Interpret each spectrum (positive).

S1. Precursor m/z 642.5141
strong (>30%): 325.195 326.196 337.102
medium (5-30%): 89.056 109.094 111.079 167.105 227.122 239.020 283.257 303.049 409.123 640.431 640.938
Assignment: The ion is C33H72NO10+. This scan alone may not settle the call. It comes off at 521 s.

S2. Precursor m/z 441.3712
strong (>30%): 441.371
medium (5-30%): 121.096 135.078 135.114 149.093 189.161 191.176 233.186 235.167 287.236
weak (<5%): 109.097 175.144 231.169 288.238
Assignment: The ion is C30H49O2+. This scan alone may not settle the call. It comes off at 565 s.

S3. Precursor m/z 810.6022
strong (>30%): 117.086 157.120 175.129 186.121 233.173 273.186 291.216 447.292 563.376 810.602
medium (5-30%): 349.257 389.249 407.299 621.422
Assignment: Ion formula probably C46H85NO8P+. This scan alone may not settle the call. It comes off at 592 s.

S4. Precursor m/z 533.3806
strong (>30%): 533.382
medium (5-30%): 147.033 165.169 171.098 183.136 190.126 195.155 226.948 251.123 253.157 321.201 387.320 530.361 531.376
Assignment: Ion formula probably C30H54NaO6+. This ion alone may not settle the call. It comes off at 595 s.

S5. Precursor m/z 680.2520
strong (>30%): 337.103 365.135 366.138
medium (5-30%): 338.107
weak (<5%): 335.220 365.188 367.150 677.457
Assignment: Ranked ion formulas (unconfirmed): C30H43NNaO15+, score 0.08. It comes off at 523 s.

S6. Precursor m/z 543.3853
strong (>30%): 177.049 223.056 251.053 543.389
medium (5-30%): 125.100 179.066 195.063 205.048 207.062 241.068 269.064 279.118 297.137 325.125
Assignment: Ion formula probably C28H56NaO8+. This ion alone may not settle the call. It comes off at 527 s.

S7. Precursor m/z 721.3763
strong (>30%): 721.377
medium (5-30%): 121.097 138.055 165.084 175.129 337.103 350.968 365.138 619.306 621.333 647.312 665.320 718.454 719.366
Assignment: Fragments with one fitting formula: 138.055 C7H8NO2+, 121.097 C4H13N2O2+. It comes off at 542 s.

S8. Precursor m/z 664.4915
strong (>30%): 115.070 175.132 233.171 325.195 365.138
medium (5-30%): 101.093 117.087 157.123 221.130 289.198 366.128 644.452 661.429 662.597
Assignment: Ion formula probably C35H71NO8P+. This scan alone may not settle the call. It comes off at 530 s.

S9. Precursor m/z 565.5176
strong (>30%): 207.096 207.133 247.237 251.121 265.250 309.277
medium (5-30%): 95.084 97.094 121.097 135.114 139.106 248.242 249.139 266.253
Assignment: Ion formula probably C36H69O4+. This scan alone may not settle the call. Some main peaks are unassigned, so the spectrum may be mixed. It comes off at 539 s.

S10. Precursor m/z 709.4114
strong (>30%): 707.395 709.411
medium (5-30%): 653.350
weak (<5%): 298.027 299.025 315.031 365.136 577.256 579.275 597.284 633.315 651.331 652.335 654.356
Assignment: Precursor loses C4H8 to 653.350. Ranked ion formulas (unconfirmed): C31H66O15P+, score 0.16. It comes off at 579 s.

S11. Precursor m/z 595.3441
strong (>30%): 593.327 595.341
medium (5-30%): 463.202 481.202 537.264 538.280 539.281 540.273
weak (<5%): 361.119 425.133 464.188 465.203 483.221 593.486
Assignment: Ion formula probably C30H52NaO10+. It comes off at 550 s.

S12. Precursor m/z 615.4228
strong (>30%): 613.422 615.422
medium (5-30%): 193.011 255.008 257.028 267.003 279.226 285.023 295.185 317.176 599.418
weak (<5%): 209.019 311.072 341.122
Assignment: Unassigned. It comes off at 540 s.

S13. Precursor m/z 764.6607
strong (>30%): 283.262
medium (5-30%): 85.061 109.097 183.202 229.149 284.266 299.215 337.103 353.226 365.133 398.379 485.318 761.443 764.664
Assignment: Ion formula probably C43H90NO9+. This scan alone may not settle the call. (p = 0.71). It comes off at 594 s.
Candidates for C43H86O9 [M+NH4]+, with the chance of each: CCCCCCCCCCCCCCCC(=O)OCCOCCOCCOCCOCCOCCOCCOCCCCCCCCCCCCC 34% | none of these 66%
Annotated peaks: 764.664 C43H90NO9+ precursor | 398.379 C28H48N+ | 283.262 C18H35O2+

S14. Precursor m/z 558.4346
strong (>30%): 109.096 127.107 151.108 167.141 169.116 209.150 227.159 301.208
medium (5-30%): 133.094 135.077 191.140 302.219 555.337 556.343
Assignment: Ion formula probably C31H60NO7+. This scan alone may not settle the call. Some main peaks are unassigned, so the spectrum may be mixed. It comes off at 532 s.

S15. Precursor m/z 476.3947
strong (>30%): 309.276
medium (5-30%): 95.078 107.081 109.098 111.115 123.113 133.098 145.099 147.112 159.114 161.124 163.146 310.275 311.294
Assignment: Ion formula probably C26H54NO6+. This scan alone may not settle the call. Some main peaks are unassigned, so the spectrum may be mixed. It comes off at 538 s.

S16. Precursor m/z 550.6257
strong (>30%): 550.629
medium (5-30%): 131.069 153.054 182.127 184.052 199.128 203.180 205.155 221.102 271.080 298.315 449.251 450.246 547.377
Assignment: Fragments with one fitting formula: 153.054 C8H9O3+. It comes off at 558 s.

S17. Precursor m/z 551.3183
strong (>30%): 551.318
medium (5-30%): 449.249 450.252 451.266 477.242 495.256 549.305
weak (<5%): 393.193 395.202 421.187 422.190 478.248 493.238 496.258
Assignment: C28H48NaO9+; most likely C28H48O9 as [M+Na]+. No structure assigned. This ion alone may not settle the call. (p = 0.72). It comes off at 522 s.
Annotated peaks: 551.318 C28H48NaO9+ precursor | 495.256 C24H40NaO9+ loss of C4H8 | 493.238 C24H38NaO9+ loss of C4H10 | 477.242 C24H38NaO8+ loss of C4H10O | 449.249 C23H38NaO7+ loss of C5H10O2 | 395.202 C19H32NaO7+ loss of C9H16O2

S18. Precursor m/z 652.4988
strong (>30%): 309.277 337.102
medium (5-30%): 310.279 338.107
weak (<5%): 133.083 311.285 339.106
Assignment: Tentatively CCCCCCCCC=CCCCCCCCC(=O)OCCOCCOCCOCCOCCOCCOCCOCCO or a related isomer (C34H66O10, [M+NH4]+). Class: Fatty Acyls. (p = 0.59). It comes off at 529 s.
Candidates for C34H66O10 [M+NH4]+, with the chance of each: CCCCCCCCC=CCCCCCCCC(=O)OCCOCCOCCOCCOCCOCCOCCOCCO 59% | none of these 41%
Annotated peaks: 309.277 C20H37O2+

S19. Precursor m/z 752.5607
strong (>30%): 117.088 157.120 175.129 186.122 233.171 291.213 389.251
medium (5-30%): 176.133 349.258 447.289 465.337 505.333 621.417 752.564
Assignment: Ion formula probably C43H79NO7P+. This scan alone may not settle the call. It comes off at 563 s.

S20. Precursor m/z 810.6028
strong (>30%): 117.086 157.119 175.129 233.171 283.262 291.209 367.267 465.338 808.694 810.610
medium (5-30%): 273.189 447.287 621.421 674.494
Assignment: Ion formula probably C46H85NO8P+. This scan alone may not settle the call. It comes off at 588 s.

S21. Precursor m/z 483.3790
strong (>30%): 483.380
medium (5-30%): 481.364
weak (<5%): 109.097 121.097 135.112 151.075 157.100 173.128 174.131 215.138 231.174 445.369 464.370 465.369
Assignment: Precursor loses H2O to 465.369. Fragments with one fitting formula: 157.100 C12H13+, 135.112 C5H15N2O2+, 121.097 C4H13N2O2+. It comes off at 535 s.

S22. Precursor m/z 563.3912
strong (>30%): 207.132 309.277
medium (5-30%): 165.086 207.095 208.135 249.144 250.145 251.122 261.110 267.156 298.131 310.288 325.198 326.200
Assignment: Ion formula probably C31H56NaO7+. This ion alone may not settle the call. Some main peaks are unassigned, so the spectrum may be mixed. It comes off at 531 s.

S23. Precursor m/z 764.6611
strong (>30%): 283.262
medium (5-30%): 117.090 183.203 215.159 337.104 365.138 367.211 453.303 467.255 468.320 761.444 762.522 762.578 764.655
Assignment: Ion formula probably C43H90NO9+. This scan alone may not settle the call. (p = 0.72). It comes off at 595 s.
Candidates for C43H86O9 [M+NH4]+, with the chance of each: CCCCCCCCCCCCCCCC(=O)OCCOCCOCCOCCOCCOCCOCCOCCCCCCCCCCCCC 34% | none of these 66%
Annotated peaks: 764.655 C43H90NO9+ precursor | 453.303 C22H45O9+ | 283.262 C18H35O2+ | 117.090 C6H13O2+

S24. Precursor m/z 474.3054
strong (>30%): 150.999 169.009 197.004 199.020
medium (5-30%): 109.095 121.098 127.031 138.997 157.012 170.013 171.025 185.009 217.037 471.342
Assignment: Ion formula probably C24H44NO8+. This scan alone may not settle the call. Some main peaks are unassigned, so the spectrum may be mixed. It comes off at 517 s.

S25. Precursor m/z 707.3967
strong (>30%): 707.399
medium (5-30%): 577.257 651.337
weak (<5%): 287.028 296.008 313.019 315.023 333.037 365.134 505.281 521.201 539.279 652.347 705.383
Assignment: Precursor loses C4H8 to 651.337. It comes off at 572 s.

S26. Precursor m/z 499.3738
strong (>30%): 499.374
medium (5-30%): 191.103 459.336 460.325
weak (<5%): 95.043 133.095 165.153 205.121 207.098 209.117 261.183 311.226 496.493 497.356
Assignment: Ion formula probably C30H52NaO4+. It comes off at 562 s.

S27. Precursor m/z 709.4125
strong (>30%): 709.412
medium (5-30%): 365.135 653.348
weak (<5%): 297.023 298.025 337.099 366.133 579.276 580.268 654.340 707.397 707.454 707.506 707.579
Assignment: Precursor loses C4H8 to 653.348. It comes off at 586 s.

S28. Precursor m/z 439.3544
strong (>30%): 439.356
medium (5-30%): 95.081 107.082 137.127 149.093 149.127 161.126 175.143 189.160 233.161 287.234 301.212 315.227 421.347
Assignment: The ion is C30H47O2+. It comes off at 577 s.

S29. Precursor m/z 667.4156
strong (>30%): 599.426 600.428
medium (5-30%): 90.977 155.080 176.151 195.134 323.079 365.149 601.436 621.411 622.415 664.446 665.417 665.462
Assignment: Ion formula probably C38H60NaO8+. This scan alone may not settle the call. (p = 0.80). It comes off at 585 s.
Annotated peaks: 621.411 C37H58NaO6+ loss of CH2O2 | 195.134 C10H20NaO2+

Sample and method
Organism or sample type: Homo sapiens
Mass spectrometer: maXis
Study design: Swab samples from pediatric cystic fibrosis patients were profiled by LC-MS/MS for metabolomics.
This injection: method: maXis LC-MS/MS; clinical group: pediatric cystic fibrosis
Study: Pediatric CF samples
